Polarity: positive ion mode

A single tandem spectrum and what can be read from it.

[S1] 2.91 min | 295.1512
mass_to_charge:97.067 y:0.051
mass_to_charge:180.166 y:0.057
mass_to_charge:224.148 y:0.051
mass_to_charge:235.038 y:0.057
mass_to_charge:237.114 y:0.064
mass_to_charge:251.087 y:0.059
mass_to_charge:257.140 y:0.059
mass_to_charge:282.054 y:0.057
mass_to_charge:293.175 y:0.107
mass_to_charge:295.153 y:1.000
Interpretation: Best ion formula, uncertain: C14H24NaO5+. Another ion of the same compound would help confirm this.
